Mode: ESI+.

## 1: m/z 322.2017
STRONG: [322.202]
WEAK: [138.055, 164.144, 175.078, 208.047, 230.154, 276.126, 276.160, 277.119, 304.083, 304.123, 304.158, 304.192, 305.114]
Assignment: Ion formula probably C18H28NO4+. Observed at 0.7 min.
Fragment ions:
  138.055 C7H8NO2+ (C11H20O2 lost)
  164.144 C11H18N+ (C7H10O4 lost)
  230.154 C15H20NO+ (C3H8O3 lost)
  276.160 C16H22NO3+ (C2H6O lost)
  322.202 C18H28NO4+ (precursor)

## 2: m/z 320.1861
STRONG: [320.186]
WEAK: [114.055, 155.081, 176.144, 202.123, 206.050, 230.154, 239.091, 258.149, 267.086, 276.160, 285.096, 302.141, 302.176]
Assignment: Ion formula probably C18H26NO4+. Observed at 0.7 min.
Fragment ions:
  114.055 C5H8NO2+
  176.144 C12H18N+ (C6H8O4 lost)
  202.123 C13H16NO+ (C5H10O3 lost)
  230.154 C15H20NO+ (C3H6O3 lost)
  258.149 C16H20NO2+ (C2H6O2 lost)
  276.160 C16H22NO3+ (C2H4O lost)
  302.176 C18H24NO3+ (H2O lost)
  320.186 C18H26NO4+ (precursor)

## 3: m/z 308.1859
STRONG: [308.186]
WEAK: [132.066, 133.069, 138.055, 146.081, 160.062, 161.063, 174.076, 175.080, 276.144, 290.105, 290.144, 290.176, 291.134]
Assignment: Ion formula probably C17H26NO4+. A better scan would help confirm this. Observed at 0.8 min.
Fragment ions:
  132.066 C5H10NO3+ (C12H16O lost)
  138.055 C7H8NO2+ (C10H18O2 lost)
  146.081 C6H12NO3+ (C11H14O lost)
  160.062 C6H10NO4+ (C11H16 lost)
  174.076 C7H12NO4+ (C10H14 lost)
  290.176 C17H24NO3+ (H2O lost)
  308.186 C17H26NO4+ (precursor)

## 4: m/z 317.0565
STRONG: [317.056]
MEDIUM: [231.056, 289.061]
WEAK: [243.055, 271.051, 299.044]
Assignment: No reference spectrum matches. No confident formula. Mass differences fit CO to 289.061, C3H2O3 to 231.056. Observed at 0.8 min.

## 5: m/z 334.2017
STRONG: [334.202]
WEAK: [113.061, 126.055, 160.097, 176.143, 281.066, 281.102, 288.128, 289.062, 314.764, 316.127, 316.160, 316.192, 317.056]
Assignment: Ion formula probably C19H28NO4+. Observed at 0.8 min.

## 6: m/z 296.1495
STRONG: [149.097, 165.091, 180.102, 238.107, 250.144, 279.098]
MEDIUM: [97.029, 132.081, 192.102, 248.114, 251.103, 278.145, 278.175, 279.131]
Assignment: Ion formula probably C15H22NO5+. Observed at 0.8 min.
Fragment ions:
  97.029 C5H5O2+ (C10H17NO3 lost)
  132.081 C9H10N+ (C6H12O5 lost)
  149.097 C10H13O+ (C5H9NO4 lost)
  165.091 C10H13O2+ (C5H9NO3 lost)
  180.102 C10H14NO2+ (C5H8O3 lost)
  192.102 C11H14NO2+ (C4H8O3 lost)
  238.107 C12H16NO4+ (C3H6O lost)
  250.144 C14H20NO3+ (CH2O2 lost)

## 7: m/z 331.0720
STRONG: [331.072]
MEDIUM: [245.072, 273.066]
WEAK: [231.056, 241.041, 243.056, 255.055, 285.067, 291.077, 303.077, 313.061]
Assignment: Likely iron adduct ion: FeC12H21NO6+. Observed at 0.9 min.

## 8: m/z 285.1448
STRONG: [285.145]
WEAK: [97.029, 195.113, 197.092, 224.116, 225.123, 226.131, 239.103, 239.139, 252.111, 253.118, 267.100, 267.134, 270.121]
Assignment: [M+H]+ of C13H20N2O5, probably Palythene, CC=CNC1=C(OC)C(=NCC(=O)O)CC(O)(CO)C1. Observed at 0.9 min.
Fragment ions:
  97.029 C5H5O2+ (C8H16N2O3 lost)
  195.113 C10H15N2O2+ (C3H6O3 lost)
  197.092 C9H13N2O3+ (C4H8O2 lost)
  224.116 C11H16N2O3+•
  225.123 C11H17N2O3+ (*N=C1CC(O)(CO)CC(NC=CC)=C1OC)
  226.131 C11H18N2O3+•
  239.103 C11H15N2O4+ (C2H6O lost)
  239.139 C12H19N2O3+ (CH2O2 lost)
  252.111 C12H16N2O4+•
  253.118 C12H17N2O4+ (CH4O lost)
  267.134 C13H19N2O4+ (H2O lost)
  270.121 C12H18N2O5+•
  285.145 C13H21N2O5+ (precursor)
Ranked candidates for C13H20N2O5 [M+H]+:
  Palythene, CC=CNC1=C(OC)C(=NCC(=O)O)CC(O)(CO)C1, p=0.76
  other, p=0.24

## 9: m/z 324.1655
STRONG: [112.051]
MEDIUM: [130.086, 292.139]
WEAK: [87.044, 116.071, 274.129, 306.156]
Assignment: Composition C13H26NO8+; not identified further. A better scan would help confirm this. Observed at 0.9 min.

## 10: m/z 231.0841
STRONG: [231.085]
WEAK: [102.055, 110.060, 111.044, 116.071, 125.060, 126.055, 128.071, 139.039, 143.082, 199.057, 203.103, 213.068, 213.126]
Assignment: Ion formula probably C8H16NaO6+. A better scan would help confirm this. Observed at 0.9 min.

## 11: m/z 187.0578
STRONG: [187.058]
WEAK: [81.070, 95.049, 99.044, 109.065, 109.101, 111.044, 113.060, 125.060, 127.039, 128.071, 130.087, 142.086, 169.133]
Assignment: Ion C6H12NaO5+, likely [M+Na]+ of C6H12O5; structure open. Observed at 1.0 min.

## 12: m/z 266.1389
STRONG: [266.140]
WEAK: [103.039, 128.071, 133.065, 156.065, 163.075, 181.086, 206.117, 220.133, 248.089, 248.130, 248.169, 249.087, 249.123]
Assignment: Composition C14H20NO4+; not identified further. Observed at 1.0 min.
Fragment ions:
  103.039 C4H7O3+ (C10H13NO lost)
  128.071 C6H10NO2+ (C8H10O2 lost)
  133.065 C9H9O+ (C5H11NO3 lost)
  156.065 C7H10NO3+ (C7H10O lost)
  163.075 C10H11O2+ (C4H9NO2 lost)
  181.086 C10H13O3+ (C4H7NO lost)
  206.117 C12H16NO2+ (C2H4O2 lost)
  220.133 C13H18NO2+ (CH2O2 lost)
  266.140 C14H20NO4+ (precursor)

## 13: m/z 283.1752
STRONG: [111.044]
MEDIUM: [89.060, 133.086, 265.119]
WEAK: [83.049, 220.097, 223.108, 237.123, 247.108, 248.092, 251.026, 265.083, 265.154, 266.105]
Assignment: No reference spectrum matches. Tentative formulas, best first: C12H27O7+ (42% of fragment height). By mass alone: 133.086 C6H13O3+, 89.060 C4H9O2+, 83.049 C5H7O+. Often a marker: 133.086 (polyethylene glycol unit), 89.060 (polyethylene glycol unit); isomers are possible. Observed at 1.0 min.

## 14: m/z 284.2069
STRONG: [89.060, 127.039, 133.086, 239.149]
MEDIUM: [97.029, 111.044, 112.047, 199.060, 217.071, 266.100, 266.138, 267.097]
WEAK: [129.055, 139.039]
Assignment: Ion C12H30NO6+, likely [M+NH4]+ of C12H26O6; structure open. Observed at 1.1 min.
Fragment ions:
  89.060 C4H9O2+ (C8H21NO4 lost)
  97.029 C5H5O2+ (C7H25NO4 lost)
  111.044 C6H7O2+ (C6H23NO4 lost)
  127.039 C6H7O3+ (C6H23NO3 lost)
  129.055 C6H9O3+ (C6H21NO3 lost)
  133.086 C6H13O3+ (C6H17NO3 lost)
  239.149 C10H23O6+ (C2H7N lost)

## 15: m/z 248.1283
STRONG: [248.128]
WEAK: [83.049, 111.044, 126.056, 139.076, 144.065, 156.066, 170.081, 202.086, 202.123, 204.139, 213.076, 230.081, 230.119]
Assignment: Ion formula probably C14H18NO3+. Observed at 1.1 min.
Fragment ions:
  83.049 C5H7O+ (C9H11NO2 lost)
  111.044 C6H7O2+ (C8H11NO lost)
  126.056 C6H8NO2+ (C8H10O lost)
  139.076 C8H11O2+ (C6H7NO lost)
  144.065 C6H10NO3+ (C8H8 lost)
  156.066 C7H10NO3+ (C7H8 lost)
  170.081 C8H12NO3+ (C6H6 lost)
  202.086 C12H12NO2+ (C2H6O lost)
  202.123 C13H16NO+ (CH2O2 lost)
  204.139 C13H18NO+ (CO2 lost)
  248.128 C14H18NO3+ (precursor)

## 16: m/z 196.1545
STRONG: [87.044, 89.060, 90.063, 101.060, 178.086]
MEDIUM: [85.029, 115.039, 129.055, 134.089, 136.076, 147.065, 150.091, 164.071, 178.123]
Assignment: Ion formula probably C8H22NO4+. Observed at 1.1 min.

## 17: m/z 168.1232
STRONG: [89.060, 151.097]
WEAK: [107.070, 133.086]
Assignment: [M+NH4]+ of C6H14O4, probably Triethylene glycol, OCCOCCOCCO. Likely class: Organooxygen compounds. Observed at 1.1 min.
Fragment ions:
  89.060 C4H9O2+ (*CCOCCO)
  107.070 C4H11O3+ (*OCCOCCO)
  133.086 C6H13O3+ (H2O + NH3 lost)
  151.097 C6H15O4+ (NH3 lost)
Ranked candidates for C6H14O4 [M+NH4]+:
  Triethylene glycol, OCCOCCOCCO, p=0.81
  other, p=0.19

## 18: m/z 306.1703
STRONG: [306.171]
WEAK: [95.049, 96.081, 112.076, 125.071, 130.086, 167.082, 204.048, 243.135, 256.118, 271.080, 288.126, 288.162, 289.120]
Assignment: Ion formula probably C17H24NO4+. A better scan would help confirm this. Observed at 1.1 min.
Fragment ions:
  95.049 C6H7O+
  96.081 C6H10N+
  112.076 C6H10NO+ (C11H14O3 lost)
  130.086 C6H12NO2+ (C11H12O2 lost)
  306.171 C17H24NO4+ (precursor)

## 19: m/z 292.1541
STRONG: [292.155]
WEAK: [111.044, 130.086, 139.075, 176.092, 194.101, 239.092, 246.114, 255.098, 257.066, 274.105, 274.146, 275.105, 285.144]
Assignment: Ion formula probably C16H22NO4+. A better scan would help confirm this. Observed at 1.1 min.

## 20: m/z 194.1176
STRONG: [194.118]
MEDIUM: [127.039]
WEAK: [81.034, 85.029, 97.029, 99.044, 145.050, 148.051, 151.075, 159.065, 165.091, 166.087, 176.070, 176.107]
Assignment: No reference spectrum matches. No confident formula. Mass differences fit H2O to 176.107, C2H4 to 166.087. By mass alone: 166.087 C9H12NO2+, 165.091 C10H13O2+, 99.044 C5H7O2+, 97.029 C5H5O2+, 85.029 C4H5O2+, 81.034 C5H5O+. Observed at 1.1 min.

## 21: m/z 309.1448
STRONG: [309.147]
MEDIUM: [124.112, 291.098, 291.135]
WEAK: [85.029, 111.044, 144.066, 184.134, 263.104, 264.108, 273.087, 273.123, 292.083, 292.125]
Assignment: Composition C15H21N2O5+; not identified further. Observed at 1.2 min.
Fragment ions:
  85.029 C4H5O2+
  111.044 C6H7O2+ (C9H14N2O3 lost)
  124.112 C8H14N+ (C7H7NO5 lost)
  144.066 C6H10NO3+ (C9H11NO2 lost)
  184.134 C10H18NO2+ (C5H3NO3 lost)
  263.104 C13H15N2O4+ (C2H6O lost)
  291.135 C15H19N2O4+ (H2O lost)
  309.147 C15H21N2O5+ (precursor)

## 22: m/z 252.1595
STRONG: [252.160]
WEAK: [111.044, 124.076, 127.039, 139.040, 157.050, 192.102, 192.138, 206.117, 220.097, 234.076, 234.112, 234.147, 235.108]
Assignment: Ion formula probably C14H22NO3+. Observed at 1.2 min.

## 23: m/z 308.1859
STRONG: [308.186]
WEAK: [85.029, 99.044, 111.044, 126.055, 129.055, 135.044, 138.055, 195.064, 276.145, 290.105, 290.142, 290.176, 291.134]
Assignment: Ion formula probably C17H26NO4+. A better scan would help confirm this. Observed at 1.2 min.
Fragment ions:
  85.029 C4H5O2+
  99.044 C5H7O2+
  111.044 C6H7O2+ (C11H19NO2 lost)
  126.055 C6H8NO2+ (C11H18O2 lost)
  129.055 C6H9O3+ (C11H17NO lost)
  135.044 C8H7O2+ (C9H19NO2 lost)
  138.055 C7H8NO2+ (C10H18O2 lost)
  195.064 C10H11O4+ (C7H15N lost)
  290.176 C17H24NO3+ (H2O lost)
  308.186 C17H26NO4+ (precursor)

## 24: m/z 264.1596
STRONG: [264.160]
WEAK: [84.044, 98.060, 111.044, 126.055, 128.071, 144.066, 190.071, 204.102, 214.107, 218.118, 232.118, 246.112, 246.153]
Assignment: Ion formula probably C15H22NO3+. Observed at 1.2 min.
Fragment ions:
  84.044 C4H6NO+ (C11H16O2 lost)
  98.060 C5H8NO+ (C10H14O2 lost)
  111.044 C6H7O2+ (C9H15NO lost)
  126.055 C6H8NO2+ (C9H14O lost)
  128.071 C6H10NO2+ (C9H12O lost)
  144.066 C6H10NO3+ (C9H12 lost)
  204.102 C12H14NO2+ (C3H8O lost)
  218.118 C13H16NO2+ (C2H6O lost)
  264.160 C15H22NO3+ (precursor)

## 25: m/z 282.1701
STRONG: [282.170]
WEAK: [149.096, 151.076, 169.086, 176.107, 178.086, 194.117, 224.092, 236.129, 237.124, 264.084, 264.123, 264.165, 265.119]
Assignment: Ion C15H24NO4+, likely [M+H]+ of C15H23NO4; structure open. Observed at 1.3 min.
Fragment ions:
  149.096 C10H13O+ (C5H11NO3 lost)
  151.076 C9H11O2+ (C6H13NO2 lost)
  169.086 C9H13O3+ (C6H11NO lost)
  176.107 C11H14NO+ (C4H10O3 lost)
  178.086 C10H12NO2+ (C5H12O2 lost)
  194.117 C11H16NO2+ (C4H8O2 lost)
  224.092 C11H14NO4+ (C4H10 lost)
  236.129 C13H18NO3+ (C2H6O lost)
  282.170 C15H24NO4+ (precursor)

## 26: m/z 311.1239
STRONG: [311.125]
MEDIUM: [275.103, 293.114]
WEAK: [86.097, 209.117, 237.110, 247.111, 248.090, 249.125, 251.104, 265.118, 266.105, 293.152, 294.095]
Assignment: Ion C14H19N2O6+, likely [M+H]+ of C14H18N2O6; structure open. Observed at 1.3 min.
Fragment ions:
  86.097 C5H12N+
  209.117 C12H17O3+ (C2H2N2O3 lost)
  249.125 C13H17N2O3+ (CH2O3 lost)
  251.104 C12H15N2O4+ (C2H4O2 lost)
  265.118 C13H17N2O4+ (CH2O2 lost)
  275.103 C14H15N2O4+ (2 H2O lost)
  293.114 C14H17N2O5+ (H2O lost)
  311.125 C14H19N2O6+ (precursor)

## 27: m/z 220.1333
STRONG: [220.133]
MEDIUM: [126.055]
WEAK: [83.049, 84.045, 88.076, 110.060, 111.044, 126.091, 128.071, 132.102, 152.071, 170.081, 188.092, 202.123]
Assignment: Ion C13H18NO2+, likely [M+H]+ of C13H17NO2; structure open. Observed at 1.3 min.
Fragment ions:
  83.049 C5H7O+ (C8H11NO lost)
  84.045 C4H6NO+ (C9H12O lost)
  88.076 C4H10NO+ (C9H8O lost)
  110.060 C6H8NO+ (C7H10O lost)
  111.044 C6H7O2+ (C7H11N lost)
  126.055 C6H8NO2+ (C7H10 lost)
  126.091 C7H12NO+ (C6H6O lost)
  128.071 C6H10NO2+ (C7H8 lost)
  132.102 C6H14NO2+ (C7H4 lost)
  152.071 C8H10NO2+ (C5H8 lost)
  202.123 C13H16NO+ (H2O lost)
  220.133 C13H18NO2+ (precursor)

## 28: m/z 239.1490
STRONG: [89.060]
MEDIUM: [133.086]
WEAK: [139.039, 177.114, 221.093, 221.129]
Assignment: [M+H]+ of C10H22O6, probably pentaethylene glycol, OCCOCCOCCOCCOCCO. Likely class: Organooxygen compounds. Observed at 1.3 min.
Fragment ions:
  89.060 C4H9O2+ (*CCOCCO)
  133.086 C6H13O3+ (*CCOCCOCCO)
Ranked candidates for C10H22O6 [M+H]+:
  pentaethylene glycol, OCCOCCOCCOCCOCCO, p=0.77
  other, p=0.23

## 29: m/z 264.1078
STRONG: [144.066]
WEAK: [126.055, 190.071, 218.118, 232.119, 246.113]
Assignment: Ion C10H18NO7+, likely [M+H]+ of C10H17NO7; structure open. Observed at 1.4 min.
Fragment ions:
  126.055 C6H8NO2+ (C4H10O5 lost)
  144.066 C6H10NO3+ (C4H8O4 lost)
  190.071 C7H12NO5+ (C3H6O2 lost)
Ranked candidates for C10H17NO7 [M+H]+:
  CC(O)C(NC(CCCC(=O)O)C(=O)O)C(=O)O, p=0.09
  2-acetamido-5-(2,3-dihydroxypropoxy)-5-oxopentanoic acid, CC(=O)NC(CCC(=O)OCC(O)CO)C(=O)O, p=0.08
  other, p=0.83

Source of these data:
Source given for the study: Ocean Environmental Samples
Acquired on: Q Exactive
Method: Q Exactive LC-MS
Study: 220420 PlumesBlooms EnvMetabOrbi
